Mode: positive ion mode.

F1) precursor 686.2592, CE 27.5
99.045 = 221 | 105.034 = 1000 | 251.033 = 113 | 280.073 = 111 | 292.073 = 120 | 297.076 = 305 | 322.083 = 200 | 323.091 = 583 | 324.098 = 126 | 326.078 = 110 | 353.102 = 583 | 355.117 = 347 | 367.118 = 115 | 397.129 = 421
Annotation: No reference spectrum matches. Formula: undetermined. Fragments with one fitting formula: 99.045 C5H7O2+.

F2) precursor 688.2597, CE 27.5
72.082 = 130 | 281.081 = 125 = C17H13O4+ | 283.096 = 110 = C17H15O4+ | 284.068 = 105 = C16H12O5+• | 295.096 = 121 = C18H15O4+ | 311.092 = 130 = C18H15O5+ | 313.107 = 152 = C18H17O5+ | 327.086 = 537 = C18H15O6+ | 337.107 = 212 = C20H17O5+ | 339.123 = 191 = C20H19O5+ | 343.118 = 240 = C19H19O6+ | 355.117 = 309 = C20H19O6+ | 369.133 = 483 = C21H21O6+ | 387.144 = 1000 = C21H23O7+
Annotation: Ion formula probably C34H42NO14+. Confidence 0.63.

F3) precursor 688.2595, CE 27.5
279.101 = 100 | 281.081 = 82 = C17H13O4+ | 284.068 = 395 = C16H12O5+• | 295.060 = 109 = C17H11O5+ | 299.091 = 170 = C17H15O5+ | 307.096 = 256 = C19H15O4+ | 309.075 = 118 = C18H13O5+ | 312.062 = 165 = C17H12O6+• | 324.098 = 79 | 327.086 = 1000 = C18H15O6+ | 337.107 = 79 = C20H17O5+ | 339.123 = 183 = C20H19O5+ | 369.133 = 907 = C21H21O6+ | 387.144 = 607 = C21H23O7+
Annotation: Ion formula probably C34H42NO14+. Confidence 0.58.

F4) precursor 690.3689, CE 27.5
67.055 = 170 = C5H7+ | 79.055 = 231 = C6H7+ | 81.034 = 464 = C5H5O+ | 81.071 = 224 = C6H9+ | 83.086 = 204 = C6H11+ | 85.029 = 169 = C4H5O2+ | 91.055 = 226 = C7H7+ | 93.070 = 215 = C7H9+ | 95.050 = 171 = C6H7O+ | 193.122 = 310 = C12H17O2+ | 211.133 = 475 = C12H19O3+ | 283.154 = 555 = C15H23O5+ | 285.169 = 395 = C15H25O5+ | 493.279 = 1000 = C27H41O8+
Annotation: A weak lead: MGDG 24:5;O4, C33H52O14, [M+NH4]+. Confidence 0.52.

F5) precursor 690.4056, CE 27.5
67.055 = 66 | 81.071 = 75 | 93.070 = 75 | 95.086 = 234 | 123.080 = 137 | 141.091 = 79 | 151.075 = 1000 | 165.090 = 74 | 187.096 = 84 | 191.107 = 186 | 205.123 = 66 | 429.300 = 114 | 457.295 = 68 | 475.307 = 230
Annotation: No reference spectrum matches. Formula: undetermined. Fragments with one fitting formula: 141.091 C8H13O2+, 123.080 C8H11O+, 95.086 C7H11+, 93.070 C7H9+.

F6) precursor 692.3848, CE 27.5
79.055 = 321 = C6H7+ | 81.034 = 1000 = C5H5O+ | 81.071 = 355 = C6H9+ | 83.086 = 333 = C6H11+ | 85.029 = 379 = C4H5O2+ | 91.055 = 392 = C7H7+ | 95.050 = 371 = C6H7O+ | 105.070 = 296 = C8H9+ | 193.122 = 660 = C12H17O2+ | 211.133 = 958 = C12H19O3+ | 267.159 = 408 = C15H23O4+ | 285.170 = 823 = C15H25O5+ | 477.285 = 341 | 495.295 = 978 = C27H43O8+
Annotation: A weak lead: MGDG 24:4;O4, C33H54O14, [M+NH4]+. Confidence 0.56.

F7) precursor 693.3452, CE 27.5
61.029 = 40 = C2H5O2+ | 67.055 = 34 = C5H7+ | 79.055 = 37 = C6H7+ | 81.034 = 41 = C5H5O+ | 81.071 = 36 = C6H9+ | 85.029 = 51 = C4H5O2+ | 91.055 = 37 = C7H7+ | 93.070 = 29 = C7H9+ | 97.029 = 36 = C5H5O2+ | 105.070 = 25 = C8H9+ | 119.086 = 26 = C9H11+ | 465.209 = 46 = C22H34NaO9+ | 469.205 = 86 = C21H34NaO10+ | 693.345 = 1000 = C34H54NaO13+ (precursor)
Annotation: C34H54NaO13+; most likely C34H54O13 as [M+Na]+. No structure assigned. Confidence 0.81.

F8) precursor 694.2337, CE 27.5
65.039 = 16 | 91.055 = 106 = C7H7+ | 111.044 = 14 | 119.049 = 227 = C8H7O+ | 147.044 = 1000 = C9H7O2+ | 148.047 = 37 | 303.086 = 14 | 321.097 = 24 | 447.113 = 11 | 467.133 = 47 = C25H23O9+
Annotation: C32H40NO16+; most likely C32H36O16 as [M+NH4]+. No structure assigned. Confidence 0.79.

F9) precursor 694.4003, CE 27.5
57.034 = 137 = C3H5O+ | 67.055 = 280 = C5H7+ | 79.055 = 236 = C6H7+ | 81.034 = 496 = C5H5O+ | 81.071 = 141 = C6H9+ | 91.055 = 169 = C7H7+ | 93.070 = 299 = C7H9+ | 95.050 = 144 = C6H7O+ | 107.086 = 202 = C8H11+ | 135.117 = 340 = C10H15+ | 193.122 = 138 = C12H17O2+ | 255.159 = 700 = C14H23O4+ | 267.159 = 425 = C15H23O4+ | 447.274 = 1000
Annotation: C33H60NO14+; most likely C33H56O14 as [M+NH4]+. No structure assigned. Confidence 0.95.

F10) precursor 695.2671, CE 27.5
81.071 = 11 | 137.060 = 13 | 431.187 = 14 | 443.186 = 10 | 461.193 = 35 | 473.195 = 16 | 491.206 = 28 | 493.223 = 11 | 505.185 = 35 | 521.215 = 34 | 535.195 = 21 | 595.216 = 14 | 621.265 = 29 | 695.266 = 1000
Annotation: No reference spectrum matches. Formula: undetermined.

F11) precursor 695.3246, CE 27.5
61.029 = 33 = C2H5O2+ | 67.055 = 42 = C5H7+ | 79.055 = 32 = C6H7+ | 81.034 = 48 = C5H5O+ | 85.029 = 53 = C4H5O2+ | 91.055 = 38 = C7H7+ | 93.070 = 36 = C7H9+ | 97.029 = 36 = C5H5O2+ | 163.112 = 44 = C11H15O+ | 227.128 = 36 = C12H19O4+ | 249.110 = 69 = C12H18NaO4+ | 467.189 = 92 = C21H32NaO10+ | 469.205 = 73 = C21H34NaO10+ | 695.324 = 1000 = C33H52NaO14+ (precursor)
Annotation: Ion formula probably C33H52NaO14+. Confidence 0.56.

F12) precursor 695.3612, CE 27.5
69.039 = 45 | 184.074 = 58 = C9H12O4+• | 349.198 = 44 = C18H30NaO5+ | 470.301 = 119 = C27H43NaO5+• | 471.311 = 45 = C29H43O5+ | 486.296 = 112 = C27H43NaO6+• | 487.302 = 75 = C27H44NaO6+ | 514.289 = 126 | 515.297 = 114 | 633.359 = 76 | 649.354 = 84 | 677.351 = 465 = C34H54NaO12+ loss of H2O | 678.357 = 61 | 695.362 = 1000 = C34H56NaO13+ (precursor)
Annotation: C34H56NaO13+; most likely C34H56O13 as [M+Na]+. No structure assigned. Confidence 0.77.

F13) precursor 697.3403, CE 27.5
61.029 = 40 = C2H5O2+ | 67.055 = 21 = C5H7+ | 69.034 = 26 = C4H5O+ | 73.029 = 32 = C3H5O2+ | 79.055 = 25 = C6H7+ | 81.034 = 43 = C5H5O+ | 81.071 = 24 = C6H9+ | 85.029 = 65 = C4H5O2+ | 91.040 = 24 = C3H7O3+ | 91.055 = 33 = C7H7+ | 97.029 = 35 = C5H5O2+ | 105.070 = 22 = C8H9+ | 469.205 = 131 = C21H34NaO10+ | 697.340 = 1000 = C33H54NaO14+ (precursor)
Annotation: A weak lead: MGDG 24:4;O4, C33H54O14, [M+Na]+. Confidence 0.52.

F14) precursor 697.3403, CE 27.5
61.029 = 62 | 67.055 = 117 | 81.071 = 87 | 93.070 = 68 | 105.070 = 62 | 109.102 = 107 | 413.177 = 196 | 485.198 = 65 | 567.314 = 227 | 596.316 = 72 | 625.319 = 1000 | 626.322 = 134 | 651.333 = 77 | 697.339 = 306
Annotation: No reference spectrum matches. Formula: undetermined. Fragments with one fitting formula: 109.102 C8H13+, 105.070 C8H9+, 93.070 C7H9+, 81.071 C6H9+.

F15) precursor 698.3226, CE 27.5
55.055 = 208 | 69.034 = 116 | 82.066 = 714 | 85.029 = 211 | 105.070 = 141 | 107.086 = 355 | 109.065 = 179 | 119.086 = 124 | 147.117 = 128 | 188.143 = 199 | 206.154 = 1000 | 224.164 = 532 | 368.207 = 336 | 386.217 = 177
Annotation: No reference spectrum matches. Tentative formulas, best first: C30H52NO17+, score 0.89. If C30H52NO17+: fragments: 386.217 C19H32NO7+, 368.207 C19H30NO6+, 224.164 C13H22NO2+, 206.154 C13H20NO+, 188.143 C13H18N+, 147.117 C11H15+, 119.086 C9H11+, 109.065 C7H9O+, 107.086 C8H11+, 105.070 C8H9+, 85.029 C4H5O2+, 69.034 C4H5O+, 55.055 C4H7+.

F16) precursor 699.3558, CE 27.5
61.029 = 42 = C2H5O2+ | 67.055 = 30 = C5H7+ | 69.034 = 23 = C4H5O+ | 71.050 = 27 = C4H7O+ | 73.029 = 31 = C3H5O2+ | 79.055 = 23 = C6H7+ | 81.034 = 29 = C5H5O+ | 81.071 = 22 = C6H9+ | 85.029 = 48 = C4H5O2+ | 91.055 = 25 = C7H7+ | 97.029 = 42 = C5H5O2+ | 469.205 = 81 = C21H34NaO10+ | 471.220 = 40 = C21H36NaO10+ | 699.356 = 1000 = C33H56NaO14+ (precursor)
Annotation: Ion formula probably C33H56NaO14+. Confidence 0.63.

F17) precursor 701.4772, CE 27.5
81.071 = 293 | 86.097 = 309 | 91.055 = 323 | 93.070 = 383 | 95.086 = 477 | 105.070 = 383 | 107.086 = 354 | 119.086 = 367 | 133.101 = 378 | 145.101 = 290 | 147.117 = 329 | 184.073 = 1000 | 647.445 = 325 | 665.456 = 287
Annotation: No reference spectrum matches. Formula: undetermined. Mass differences fit 2 H2O to 665.456, 3 H2O to 647.445. Fragments with one fitting formula: 147.117 C11H15+, 145.101 C11H13+, 133.101 C10H13+, 119.086 C9H11+, 107.086 C8H11+, 105.070 C8H9+, 95.086 C7H11+, 93.070 C7H9+, 91.055 C7H7+, 86.097 C5H12N+.

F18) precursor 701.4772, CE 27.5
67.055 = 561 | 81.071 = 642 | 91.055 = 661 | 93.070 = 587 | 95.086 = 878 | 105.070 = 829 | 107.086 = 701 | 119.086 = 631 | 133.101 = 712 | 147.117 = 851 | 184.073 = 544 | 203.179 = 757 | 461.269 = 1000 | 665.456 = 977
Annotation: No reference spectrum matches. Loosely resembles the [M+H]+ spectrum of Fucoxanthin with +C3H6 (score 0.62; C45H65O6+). Tentative formulas, best first: C45H65O6+, score 0.57. The first would be C45H64O6 as [M+H]+. If C45H65O6+: fragments: 665.456 C45H61O4+, 461.269 C30H37O4+, 203.179 C15H23+, 147.117 C11H15+, 133.101 C10H13+, 119.086 C9H11+, 107.086 C8H11+, 105.070 C8H9+, 95.086 C7H11+, 93.070 C7H9+, 91.055 C7H7+, 81.071 C6H9+, 67.055 C5H7+. Mass differences fit 2 H2O to 665.456.

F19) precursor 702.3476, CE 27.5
55.055 = 388 = C4H7+ | 79.055 = 119 = C6H7+ | 81.070 = 207 = C6H9+ | 83.050 = 433 = C5H7O+ | 91.055 = 126 = C7H7+ | 137.060 = 173 = C8H9O2+ | 381.170 = 125 = C23H25O5+ | 401.174 = 314 | 419.185 = 1000 = C26H27O5+ | 437.196 = 432 = C26H29O6+ | 461.196 = 371 | 479.206 = 541 = C28H31O7+ | 497.216 = 185 = C28H33O8+ | 702.347 = 148 = C37H52NO12+ (precursor)
Annotation: C37H52NO12+; most likely C37H48O12 as [M+NH4]+. No structure assigned. Confidence 0.79.

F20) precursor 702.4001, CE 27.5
91.055 = 201 = C7H7+ | 93.070 = 128 = C7H9+ | 131.049 = 95 = C9H7O+ | 184.073 = 166 = C9H12O4+• | 317.102 = 91 = C17H17O6+ | 318.110 = 129 = C17H18O6+• | 323.127 = 167 = C20H19O4+ | 332.125 = 125 | 337.144 = 185 = C21H21O4+ | 338.152 = 108 = C21H22O4+• | 355.153 = 142 | 369.170 = 245 = C22H25O5+ | 370.177 = 267 = C22H26O5+• | 401.196 = 1000 = C23H29O6+
Annotation: C42H56NO8+; most likely C42H52O8 as [M+NH4]+. No structure assigned. Confidence 0.85.

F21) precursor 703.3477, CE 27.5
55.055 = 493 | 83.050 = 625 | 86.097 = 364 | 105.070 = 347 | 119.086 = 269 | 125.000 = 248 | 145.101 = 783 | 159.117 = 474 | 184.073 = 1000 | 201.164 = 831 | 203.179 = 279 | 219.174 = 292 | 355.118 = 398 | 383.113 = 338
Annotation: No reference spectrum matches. Tentative formulas, best first: C40H46F3N4O4+, score 0.84. The first would be C40H45F3N4O4 as [M+H]+. If C40H46F3N4O4+: assigned ions: 383.113 C20H14F3N4O+, 355.118 C19H14F3N4+, 219.174 C15H23O+, 203.179 C15H23+, 201.164 C15H21+, 184.073 C4H11FN3O4+, 159.117 C12H15+, 145.101 C11H13+, 119.086 C9H11+, 86.097 C5H12N+, 83.050 C5H7O+, 55.055 C4H7+.

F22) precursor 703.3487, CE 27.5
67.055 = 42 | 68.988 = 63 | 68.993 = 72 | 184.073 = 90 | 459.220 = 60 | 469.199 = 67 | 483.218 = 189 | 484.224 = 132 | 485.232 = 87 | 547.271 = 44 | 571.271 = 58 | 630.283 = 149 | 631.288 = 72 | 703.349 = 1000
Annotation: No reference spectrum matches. Tentative formulas, best first: C40H46F3N4O4+, score 0.84. The first would be C40H45F3N4O4 as [M+H]+. If C40H46F3N4O4+: fragments: 630.283 C38H39F3NO4+, 571.271 C33H36FN4O4+, 483.218 C29H28FN4O2+, 67.055 C5H7+.

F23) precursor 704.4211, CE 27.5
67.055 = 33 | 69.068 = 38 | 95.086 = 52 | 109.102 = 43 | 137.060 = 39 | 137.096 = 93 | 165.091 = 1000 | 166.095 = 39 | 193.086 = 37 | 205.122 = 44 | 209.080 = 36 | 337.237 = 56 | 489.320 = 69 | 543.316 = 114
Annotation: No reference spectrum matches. Formula: undetermined. Fragments with one fitting formula: 137.096 C9H13O+, 95.086 C7H11+.

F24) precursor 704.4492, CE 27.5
60.082 = 69 = C3H10N+ | 71.074 = 42 | 86.097 = 348 = C5H12N+ | 98.985 = 40 = H4O4P+ | 104.107 = 32 | 125.000 = 224 = C2H6O4P+ | 184.073 = 1000 = C5H15NO4P+ | 185.077 = 20 | 704.450 = 110 = C36H67NO10P+ (precursor)
Annotation: A weak lead: PC 28:3;O2, C36H66NO10P, [M+H]+. Confidence 0.66.

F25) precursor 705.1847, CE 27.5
88.992 = 12 | 112.896 = 19 | 114.895 = 13 | 174.802 = 12 | 212.851 = 15 | 220.958 = 12 | 242.276 = 14 | 254.275 = 11 | 477.036 = 12 | 543.132 = 363 = C21H28NaO15+ | 544.140 = 17 | 705.185 = 1000 = C27H38NaO20+ (precursor)
Annotation: Ion formula probably C27H38NaO20+. Confidence 0.53.

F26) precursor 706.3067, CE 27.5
55.055 = 859 = C4H7+ | 81.071 = 307 = C6H9+ | 83.050 = 1000 = C5H7O+ | 109.065 = 187 = C7H9O+ | 137.060 = 455 = C8H9O2+ | 145.065 = 201 = C10H9O+ | 401.174 = 295 | 403.191 = 206 = C26H27O4+ | 419.185 = 370 = C26H27O5+ | 421.201 = 230 = C26H29O5+ | 437.196 = 254 = C26H29O6+ | 475.175 = 247 | 493.186 = 393 | 511.197 = 382 = C28H31O9+
Annotation: Ion formula probably C35H48NO14+. Confidence 0.81.

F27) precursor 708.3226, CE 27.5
67.055 = 159 = C5H7+ | 79.055 = 294 = C6H7+ | 81.034 = 270 = C5H5O+ | 81.071 = 1000 = C6H9+ | 91.055 = 249 = C7H7+ | 95.050 = 176 = C6H7O+ | 109.065 = 310 = C7H9O+ | 137.060 = 948 = C8H9O2+ | 193.122 = 169 = C12H17O2+ | 211.133 = 249 = C12H19O3+ | 285.172 = 161 = C18H23NO2+• | 421.201 = 459 = C26H29O5+ | 451.211 = 221 = C27H31O6+ | 511.229 = 166
Annotation: Ion formula probably C35H50NO14+. Confidence 0.58.

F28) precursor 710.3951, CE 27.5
67.055 = 396 = C5H7+ | 81.034 = 355 = C5H5O+ | 81.071 = 309 = C6H9+ | 91.055 = 294 = C7H7+ | 105.070 = 210 = C8H9+ | 107.086 = 204 = C8H11+ | 109.102 = 360 = C8H13+ | 133.101 = 444 = C10H13+ | 151.112 = 211 = C10H15O+ | 253.143 = 1000 = C14H21O4+ | 267.159 = 425 = C15H23O4+ | 271.154 = 262 = C14H23O5+ | 445.258 = 201 | 463.269 = 518
Annotation: Ion formula probably C33H60NO15+. Confidence 0.58.

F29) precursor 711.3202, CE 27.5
61.029 = 68 = C2H5O2+ | 67.055 = 71 = C5H7+ | 81.071 = 63 = C6H9+ | 85.029 = 86 = C4H5O2+ | 97.029 = 65 = C5H5O2+ | 185.042 = 95 = C6H10NaO5+ | 243.083 = 65 | 301.089 = 202 = C11H18NaO8+ | 373.110 = 107 | 385.183 = 117 = C17H30NaO8+ | 467.189 = 189 = C21H32NaO10+ | 539.206 = 64 | 581.294 = 185 = C28H46NaO11+ | 711.324 = 1000 = C33H52NaO15+ (precursor)
Annotation: Ion formula probably C33H52NaO15+. Confidence 0.63.
Candidates for C33H52O15 [M+Na]+, with the chance of each: 0.14 Nitric oxide production-IN-1, C=C(CCC1(O)OC2CC3C4C(O)C(=O)C5(O)C(O)C(O)C(O)C(O)C5(C)C4CCC3(C)C2C1C)COC1OC(CO)C(O)C(O)C1O; 0.05 CC1COC2(CC1OC1OC(CO)C(O)C(O)C1O)OC1CC3C4C(O)C(=O)C5(O)C(O)C(O)C(O)C(O)C5(C)C4CCC3(C)C1C2C; 0.81 not listed

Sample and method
Species named by the depositors: Schisandra chinensis
MS platform: Q Exactive
Study: Reference metabolome of Schisandra chinensis, several tissues, redundant spectra removed
